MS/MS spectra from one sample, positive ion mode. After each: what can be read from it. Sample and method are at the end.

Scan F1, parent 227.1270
(85.028,100)(C4H5O2+) (69.069,23)(C5H9+) (81.068,14) (153.903,12) (139.099,11) (135.080,10)(C9H11O+ loss of C3H8O3) (83.086,10)(C6H11+) (86.096,8)
(142.929,8) (55.054,8)(C4H7+) (209.155,7) (100.990,7) (209.962,7) (57.034,7)(C3H5O+) (151.078,6) (227.127,5)(C12H19O4+ precursor)
(72.938,5) (145.082,5) (180.891,5) (166.873,5) (43.018,5)(C2H3O+)
Interpretation: Ion formula probably C12H19O4+. The call may need more than this one scan. (p = 0.68).
Structure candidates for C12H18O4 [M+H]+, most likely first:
1,6-Bis(acryloyloxy)hexane, C=CC(=O)OCCCCCCOC(=O)C=C (0.31)
(3-methyl-5-prop-2-enoyloxypentyl) prop-2-enoate, C=CC(=O)OCCC(C)CCOC(=O)C=C (0.05)
2-prop-2-enoyloxyhexyl prop-2-enoate, C=CC(=O)OCC(CCCC)OC(=O)C=C (0.03)
5-prop-2-enoyloxyhexyl prop-2-enoate, C=CC(=O)OCCCCC(C)OC(=O)C=C (0.03)
not listed (0.58)

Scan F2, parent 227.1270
(85.028,100)(C4H5O2+) (156.012,17) (55.055,15)(C4H7+) (83.086,6)(C6H11+)
Interpretation: Ion formula probably C12H19O4+. The call may need more than this one scan. (p = 0.74).
Structure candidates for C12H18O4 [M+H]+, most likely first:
1,6-Bis(acryloyloxy)hexane, C=CC(=O)OCCCCCCOC(=O)C=C (0.31)
(3-methyl-5-prop-2-enoyloxypentyl) prop-2-enoate, C=CC(=O)OCCC(C)CCOC(=O)C=C (0.05)
2-prop-2-enoyloxyhexyl prop-2-enoate, C=CC(=O)OCC(CCCC)OC(=O)C=C (0.03)
5-prop-2-enoyloxyhexyl prop-2-enoate, C=CC(=O)OCCCCC(C)OC(=O)C=C (0.03)
not listed (0.58)

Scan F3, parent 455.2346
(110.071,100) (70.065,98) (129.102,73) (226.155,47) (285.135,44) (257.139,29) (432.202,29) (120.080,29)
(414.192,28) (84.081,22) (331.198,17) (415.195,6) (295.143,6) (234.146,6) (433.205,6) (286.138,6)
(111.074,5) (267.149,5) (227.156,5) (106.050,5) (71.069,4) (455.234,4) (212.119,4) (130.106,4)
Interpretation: By mass alone: 129.102 C6H13N2O+, 120.080 C8H10N+, 110.071 C5H8N3+, 84.081 C5H10N+, 70.065 C4H8N+. No formula scored well. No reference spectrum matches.

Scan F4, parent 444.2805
(428.134,100) (86.096,94)(C5H12N+) (243.135,94) (101.070,73)(C4H9N2O+) (242.149,72)(C11H20N3O3+) (260.160,52)(C11H22N3O4+) (157.132,45) (185.129,38)
(313.184,18) (70.065,18)(C4H8N+) (410.121,15) (197.128,14)(C10H17N2O2+) (202.155,11)(C9H20N3O2+) (56.049,11)(C3H6N+) (341.012,10) (225.120,10)(C6H17N4O5+)
(87.101,9) (365.276,9) (363.895,9) (411.665,9) (141.112,9) (112.078,8) (237.089,7) (138.058,7)
(228.067,7) (59.048,7) (169.135,7) (227.177,7) (226.110,6) (296.114,6) (366.197,6) (223.105,6)
(339.090,6) (368.188,6) (123.042,6) (181.129,6)(C5H17N4O3+)
Interpretation: Ion C20H38N5O6+, likely [M+H]+ of C20H37N5O6; structure open. (p = 0.92).

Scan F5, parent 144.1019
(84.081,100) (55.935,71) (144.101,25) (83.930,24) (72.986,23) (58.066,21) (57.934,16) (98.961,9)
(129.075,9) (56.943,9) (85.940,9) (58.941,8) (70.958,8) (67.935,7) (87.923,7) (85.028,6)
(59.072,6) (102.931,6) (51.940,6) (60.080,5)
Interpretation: Ion formula C7H14NO2+; adduct and structure open.

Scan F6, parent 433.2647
(233.149,100)(C10H21N2O4+) (173.128,97)(C8H17N2O2+) (201.123,49)(C9H17N2O3+) (215.139,28)(C10H19N2O3+) (302.171,24)(C13H24N3O5+) (74.060,23)(C3H8NO+) (187.142,19) (132.102,17)(C6H14NO2+)
(86.096,14)(C5H12N+) (415.250,13) (89.060,8)(C4H9O2+) (256.166,7)(C12H22N3O3+) (243.135,7) (60.044,6)(C2H6NO+) (257.073,6) (133.084,6)
(330.162,6) (328.224,6)(C16H30N3O4+) (369.250,6)(C18H33N4O4+ loss of CH2O2 + H2O) (253.164,5)(C11H25O6+) (351.728,5) (219.134,5)(C9H19N2O4+) (299.033,5) (303.201,4)(C13H27N4O4+)
(212.048,4) (172.072,4)(C6H10N3O3+) (84.007,4) (387.945,4)
Interpretation: Ion C19H37N4O7+, likely [M+H]+ of C19H36N4O7; structure open. (p = 0.83).

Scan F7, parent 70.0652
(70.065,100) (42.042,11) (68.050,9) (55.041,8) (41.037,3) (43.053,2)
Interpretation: Ion formula probably C4H8N+. The call may need more than this one scan.

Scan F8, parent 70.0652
(70.065,100)(C4H8N+ precursor) (41.039,29)(C3H5+ loss of CH3N) (43.054,15)(C3H7+ loss of HCN) (44.050,12)(C2H6N+ loss of C2H2) (43.041,5) (42.034,2)(C2H4N+ loss of C2H4)
Interpretation: Ion C4H8N+, likely [M+H]+ of C4H7N; structure open. (p = 0.87).
Structure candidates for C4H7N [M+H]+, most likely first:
Isobutyronitrile, CC(C)C#N (0.14)
Butyronitrile, CCCC#N (0.06)
not listed (0.80)

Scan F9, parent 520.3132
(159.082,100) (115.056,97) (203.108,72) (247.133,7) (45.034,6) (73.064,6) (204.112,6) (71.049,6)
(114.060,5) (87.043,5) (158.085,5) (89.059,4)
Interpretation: By mass alone: 71.049 C4H7O+, 45.034 C2H5O+. No formula scored well. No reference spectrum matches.

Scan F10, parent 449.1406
(449.140,100)(C20H26NaO10+ precursor) (273.109,88)(C14H18NaO4+) (274.112,15) (199.022,9)(C6H8NaO6+) (358.222,6) (165.097,6) (292.009,4) (344.946,4)
(413.927,4)
Interpretation: Ion C20H26NaO10+, likely [M+Na]+ of C20H26O10; structure open. Likely class: Organooxygen compounds. Another ion of the same compound would help confirm this. (p = 0.90).

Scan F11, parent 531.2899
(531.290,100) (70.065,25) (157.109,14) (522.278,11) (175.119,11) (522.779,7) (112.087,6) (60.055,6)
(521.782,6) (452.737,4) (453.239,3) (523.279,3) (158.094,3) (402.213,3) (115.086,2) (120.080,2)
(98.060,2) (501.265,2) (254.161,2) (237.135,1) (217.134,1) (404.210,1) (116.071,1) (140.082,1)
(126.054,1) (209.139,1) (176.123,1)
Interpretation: By mass alone: 157.109 C6H13N4O+, 120.080 C8H10N+, 116.071 C5H10NO2+, 115.086 C5H11N2O+, 112.087 C5H10N3+, 98.060 C5H8NO+, 70.065 C4H8N+. No formula scored well. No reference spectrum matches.

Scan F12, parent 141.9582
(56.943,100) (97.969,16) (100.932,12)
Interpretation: Likely inorganic or metal-containing ion. (p = 0.80).

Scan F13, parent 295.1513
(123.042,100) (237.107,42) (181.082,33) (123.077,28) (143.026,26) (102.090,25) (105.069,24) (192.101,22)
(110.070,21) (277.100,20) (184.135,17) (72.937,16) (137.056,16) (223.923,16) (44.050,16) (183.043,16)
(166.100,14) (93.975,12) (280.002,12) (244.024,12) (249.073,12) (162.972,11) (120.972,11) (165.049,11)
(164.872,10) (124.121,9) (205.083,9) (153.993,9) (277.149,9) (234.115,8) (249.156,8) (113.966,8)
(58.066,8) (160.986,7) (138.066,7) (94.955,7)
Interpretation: By mass alone: 138.066 C6H8N3O+, 105.069 C8H9+, 44.050 C2H6N+. No formula scored well. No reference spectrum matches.

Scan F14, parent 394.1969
(235.107,100)(C12H15N2O3+) (86.096,29)(C5H12N+) (120.080,25)(C8H10N+) (190.088,24) (236.109,12) (131.071,10)(C6H11O3+) (64.016,10) (45.034,10)(C2H5O+)
(175.084,9) (237.222,9) (302.174,7)(C18H24NO3+ loss of CH4N2O3) (149.067,6) (318.006,6) (336.119,6)(C15H18N3O6+ loss of C4H10) (331.187,6) (263.106,6)(C18H15O2+)
(43.017,6)(C2H3O+) (218.083,5) (359.153,5) (129.098,5) (218.100,5) (46.028,5)(CH4NO+) (279.169,5)(C15H23N2O3+) (157.107,5)
(309.177,4) (74.025,4) (218.049,4) (377.111,4)
Interpretation: Ion C19H28N3O6+, likely [M+H]+ of C19H27N3O6; structure open. (p = 0.81).
Structure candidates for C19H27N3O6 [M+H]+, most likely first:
Asp-Phe-Ile, CCC(C)C(NC(=O)C(Cc1ccccc1)NC(=O)C(N)CC(=O)O)C(=O)O (0.19)
Asp-Phe-Leu, CC(C)CC(NC(=O)C(Cc1ccccc1)NC(=O)C(N)CC(=O)O)C(=O)O (0.11)
Phe-Asp-Ile, CCC(C)C(NC(=O)C(CC(=O)O)NC(=O)C(N)Cc1ccccc1)C(=O)O (0.08)
Leu-Phe-Asp, CC(C)CC(N)C(=O)NC(Cc1ccccc1)C(=O)NC(CC(=O)O)C(=O)O (0.04)
not listed (0.58)

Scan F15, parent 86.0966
(44.050,100)(C2H6N+ loss of C3H6) (41.039,51)(C3H5+ loss of C2H7N) (43.055,28) (44.991,16) (57.056,10) (53.939,9) (57.934,8) (43.019,8)
(43.952,8) (56.049,6)(C3H6N+ loss of C2H6) (56.935,5)
Interpretation: Ion formula probably C5H12N+. The call may need more than this one scan. (p = 0.84).
Structure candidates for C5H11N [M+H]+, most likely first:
1-propylaziridine, CCCN1CC1 (0.04)
3-methylbutan-1-imine, CC(C)CC=N (0.03)
pentan-2-imine, CCCC(C)=N (0.03)
not listed (0.90)

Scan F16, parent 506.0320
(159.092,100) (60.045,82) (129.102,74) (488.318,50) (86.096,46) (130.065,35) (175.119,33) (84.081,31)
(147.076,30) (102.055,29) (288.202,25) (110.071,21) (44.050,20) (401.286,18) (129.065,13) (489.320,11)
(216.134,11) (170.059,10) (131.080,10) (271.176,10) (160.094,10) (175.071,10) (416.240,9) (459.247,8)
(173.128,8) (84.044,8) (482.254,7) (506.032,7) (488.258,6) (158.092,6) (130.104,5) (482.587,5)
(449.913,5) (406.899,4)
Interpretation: By mass alone: 173.128 C8H17N2O2+, 159.092 C10H11N2+, 158.092 C6H12N3O2+, 147.076 C5H11N2O3+, 130.065 C9H8N+, 129.102 C6H13N2O+, 129.065 C5H9N2O2+, 110.071 C5H8N3+, 102.055 C4H8NO2+, 86.096 C5H12N+, 84.081 C5H10N+, 84.044 C4H6NO+, 60.045 C2H6NO+. Candidate ion formulas, none certain: C11H18N5O14P2+, score 0.34. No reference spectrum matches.

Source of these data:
Sample origin: Homo sapiens
MS platform: 6545 Q-TOF LC/MS
Dose: 20 uL injection
Study: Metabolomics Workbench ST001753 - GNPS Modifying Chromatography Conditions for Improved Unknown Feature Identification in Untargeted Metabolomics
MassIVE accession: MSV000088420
